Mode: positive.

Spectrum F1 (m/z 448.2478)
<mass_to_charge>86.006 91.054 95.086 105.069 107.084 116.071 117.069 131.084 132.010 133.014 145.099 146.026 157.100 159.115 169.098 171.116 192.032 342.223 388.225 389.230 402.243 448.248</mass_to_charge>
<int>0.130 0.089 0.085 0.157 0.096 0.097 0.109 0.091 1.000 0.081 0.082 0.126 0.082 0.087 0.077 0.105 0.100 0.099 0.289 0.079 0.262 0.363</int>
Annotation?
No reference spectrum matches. Tentative formulas, best first: C20H38N3O6S+ 0.18. Mass differences fit CH2O2 to 402.243, C2H4O2 to 388.225. Low-mass fragments fit 116.071 C5H10NO2+, 95.086 C7H11+. Retention time: 6.5 min.

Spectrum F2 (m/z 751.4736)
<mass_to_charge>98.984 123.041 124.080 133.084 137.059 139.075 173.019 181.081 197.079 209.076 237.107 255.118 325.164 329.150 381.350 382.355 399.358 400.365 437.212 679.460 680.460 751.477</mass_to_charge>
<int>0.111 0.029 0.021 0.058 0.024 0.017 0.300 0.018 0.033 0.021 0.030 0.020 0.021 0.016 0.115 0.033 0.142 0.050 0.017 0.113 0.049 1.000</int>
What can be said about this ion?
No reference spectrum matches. Tentative formulas, best first: C43H68NaO9+ 0.15. Retention time: 6.6 min.

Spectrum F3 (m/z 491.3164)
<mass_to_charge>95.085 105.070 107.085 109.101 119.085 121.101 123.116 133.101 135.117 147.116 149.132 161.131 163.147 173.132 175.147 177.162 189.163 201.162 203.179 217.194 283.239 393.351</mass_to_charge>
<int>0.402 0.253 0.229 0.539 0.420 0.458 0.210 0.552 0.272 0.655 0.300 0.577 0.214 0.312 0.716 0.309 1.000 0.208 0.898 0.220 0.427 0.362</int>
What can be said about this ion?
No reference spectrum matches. Tentative formulas, best first: C32H43O4+ 0.52; C29H47O4S+ 0.20. Assuming C32H43O4+: peaks explained: 283.239 C21H31+, 217.194 C16H25+, 203.179 C15H23+, 201.162 C15H21+, 189.163 C14H21+, 177.162 C13H21+, 175.147 C13H19+, 173.132 C13H17+, 163.147 C12H19+, 161.131 C12H17+, 149.132 C11H17+, 147.116 C11H15+, 135.117 C10H15+, 133.101 C10H13+, 123.116 C9H15+, 121.101 C9H13+, 119.085 C9H11+, 109.101 C8H13+, 107.085 C8H11+, 105.070 C8H9+, 95.085 C7H11+. Retention time: 6.8 min.

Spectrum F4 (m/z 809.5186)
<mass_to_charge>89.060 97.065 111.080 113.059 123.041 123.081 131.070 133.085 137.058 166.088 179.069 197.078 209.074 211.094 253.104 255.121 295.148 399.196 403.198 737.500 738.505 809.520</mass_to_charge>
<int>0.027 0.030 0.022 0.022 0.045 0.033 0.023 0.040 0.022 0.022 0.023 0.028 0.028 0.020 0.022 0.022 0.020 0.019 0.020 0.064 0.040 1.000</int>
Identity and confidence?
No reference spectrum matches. No confident formula. Low-mass fragments fit 89.060 C4H9O2+. Retention time: 6.9 min.

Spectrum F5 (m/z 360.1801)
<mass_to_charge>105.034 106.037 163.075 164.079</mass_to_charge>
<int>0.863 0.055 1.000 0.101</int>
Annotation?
Likely Di(propylene glycol) dibenzoate, CC(COCC(C)OC(=O)c1ccccc1)OC(=O)c1ccccc1 or a close isomer (C20H22O5, [M+NH4]+). Likely class: Benzene and substituted derivatives. Estimated probability 0.81. Retention time: 7.3 min.
Annotated peaks: 105.034 C7H5O+; 163.075 C10H11O2+
Ranked candidates for C20H22O5 [M+NH4]+: Di(propylene glycol) dibenzoate, CC(COCC(C)OC(=O)c1ccccc1)OC(=O)c1ccccc1 (0.41); 2-(2-benzoyloxypropoxy)propyl benzoate, CC(COC(=O)c1ccccc1)OCC(C)OC(=O)c1ccccc1 (0.14); 2-(1-benzoyloxypropan-2-yloxy)propyl benzoate, CC(COC(=O)c1ccccc1)OC(C)COC(=O)c1ccccc1 (0.06); 3-(3-benzoyloxypropoxy)propyl benzoate, O=C(OCCCOCCCOC(=O)c1ccccc1)c1ccccc1 (0.04); something else (0.35)

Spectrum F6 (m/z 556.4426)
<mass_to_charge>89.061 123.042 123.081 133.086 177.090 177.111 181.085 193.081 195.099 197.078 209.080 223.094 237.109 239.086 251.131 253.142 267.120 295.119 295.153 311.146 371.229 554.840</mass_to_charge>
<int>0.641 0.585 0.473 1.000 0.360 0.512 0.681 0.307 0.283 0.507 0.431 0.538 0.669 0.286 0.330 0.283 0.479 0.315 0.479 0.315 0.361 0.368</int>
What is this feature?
Likely formula C28H58O9 ([M+NH4]+, ion C28H62NO9+). Retention time: 7.5 min.

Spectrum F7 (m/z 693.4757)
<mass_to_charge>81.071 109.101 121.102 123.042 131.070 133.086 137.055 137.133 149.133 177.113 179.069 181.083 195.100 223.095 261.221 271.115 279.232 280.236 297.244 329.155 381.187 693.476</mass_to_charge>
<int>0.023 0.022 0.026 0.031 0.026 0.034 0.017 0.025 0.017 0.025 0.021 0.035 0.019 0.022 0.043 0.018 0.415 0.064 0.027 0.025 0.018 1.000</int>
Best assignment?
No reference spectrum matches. No confident formula. Low-mass fragments fit 137.133 C10H17+, 121.102 C9H13+, 109.101 C8H13+, 81.071 C6H9+. Retention time: 7.5 min.

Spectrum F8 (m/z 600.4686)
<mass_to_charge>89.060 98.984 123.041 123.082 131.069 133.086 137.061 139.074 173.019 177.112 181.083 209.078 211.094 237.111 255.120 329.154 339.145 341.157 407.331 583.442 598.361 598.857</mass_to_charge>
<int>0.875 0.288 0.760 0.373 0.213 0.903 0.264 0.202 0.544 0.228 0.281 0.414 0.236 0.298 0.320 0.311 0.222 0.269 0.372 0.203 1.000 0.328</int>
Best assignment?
Ion formula C30H66NO10+; adduct and structure open. A better scan would help confirm this. Retention time: 7.5 min.

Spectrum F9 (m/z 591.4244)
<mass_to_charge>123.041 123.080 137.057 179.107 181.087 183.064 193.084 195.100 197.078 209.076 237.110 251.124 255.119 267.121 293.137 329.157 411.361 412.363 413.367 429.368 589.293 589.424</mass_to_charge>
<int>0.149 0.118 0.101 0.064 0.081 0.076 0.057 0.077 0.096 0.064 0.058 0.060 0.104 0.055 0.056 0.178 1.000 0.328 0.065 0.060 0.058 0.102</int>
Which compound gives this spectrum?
Best ion formula, uncertain: C35H59O7+. Estimated probability 0.80. Retention time: 8.4 min.
Annotated peaks: 123.080 C8H11O+; 179.107 C11H15O2+; 181.087 C10H13O3+; 183.064 C9H11O4+; 193.084 C11H13O3+; 195.100 C11H15O3+; 237.110 C13H17O4+; 267.121 C14H19O5+; 293.137 C16H21O5+; 329.157 C16H25O7+; 411.361 C29H47O+; 429.368 C29H49O2+

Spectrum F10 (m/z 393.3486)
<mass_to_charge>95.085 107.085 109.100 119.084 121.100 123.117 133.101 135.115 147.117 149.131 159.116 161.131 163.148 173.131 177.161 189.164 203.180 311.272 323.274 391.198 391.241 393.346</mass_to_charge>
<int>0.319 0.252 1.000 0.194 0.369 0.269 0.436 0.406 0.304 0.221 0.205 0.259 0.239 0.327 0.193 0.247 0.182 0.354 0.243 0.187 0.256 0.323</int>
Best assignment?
Best ion formula, uncertain: C29H45+. Estimated probability 0.86. Retention time: 8.7 min.
Annotated peaks: 95.085 C7H11+; 107.085 C8H11+; 109.100 C8H13+; 119.084 C9H11+; 121.100 C9H13+; 123.117 C9H15+; 133.101 C10H13+; 135.115 C10H15+; 147.117 C11H15+; 149.131 C11H17+; 159.116 C12H15+; 161.131 C12H17+; 163.148 C12H19+; 173.131 C13H17+; 189.164 C14H21+; 203.180 C15H23+; 311.272 C23H35+ (C6H10 lost); 323.274 C24H35+ (C5H10 lost)

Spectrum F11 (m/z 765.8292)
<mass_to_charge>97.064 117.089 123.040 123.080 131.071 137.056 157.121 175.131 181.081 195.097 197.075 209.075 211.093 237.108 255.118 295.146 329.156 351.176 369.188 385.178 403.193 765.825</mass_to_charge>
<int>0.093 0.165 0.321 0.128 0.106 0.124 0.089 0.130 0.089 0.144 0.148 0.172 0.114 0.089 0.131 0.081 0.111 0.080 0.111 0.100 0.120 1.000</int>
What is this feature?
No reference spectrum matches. No confident formula. Retention time: 10.3 min.

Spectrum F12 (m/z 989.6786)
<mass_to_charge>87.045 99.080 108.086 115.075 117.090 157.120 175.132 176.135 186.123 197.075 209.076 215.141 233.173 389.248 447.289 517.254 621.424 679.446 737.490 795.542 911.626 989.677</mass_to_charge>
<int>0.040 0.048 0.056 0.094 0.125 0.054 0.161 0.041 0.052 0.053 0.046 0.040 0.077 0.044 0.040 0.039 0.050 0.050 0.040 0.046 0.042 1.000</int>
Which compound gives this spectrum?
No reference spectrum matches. No confident formula. Mass differences fit C6H6 to 911.626. Low-mass fragments fit 87.045 C4H7O2+. Retention time: 11.3 min.

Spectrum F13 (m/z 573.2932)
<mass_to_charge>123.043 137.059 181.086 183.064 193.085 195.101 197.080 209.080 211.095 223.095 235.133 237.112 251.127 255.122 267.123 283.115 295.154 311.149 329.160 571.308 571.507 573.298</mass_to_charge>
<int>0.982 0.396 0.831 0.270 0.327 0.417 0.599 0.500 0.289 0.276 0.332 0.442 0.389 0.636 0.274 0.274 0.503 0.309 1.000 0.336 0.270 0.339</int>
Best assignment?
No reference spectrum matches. Tentative formulas, best first: C28H45O12+ 0.12. Retention time: 13.0 min.

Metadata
Source: Homo sapiens
Acquired on: maXis
Material: feces (swab extract)
Method: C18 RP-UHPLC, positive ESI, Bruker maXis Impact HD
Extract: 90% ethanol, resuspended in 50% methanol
Title: feeding study
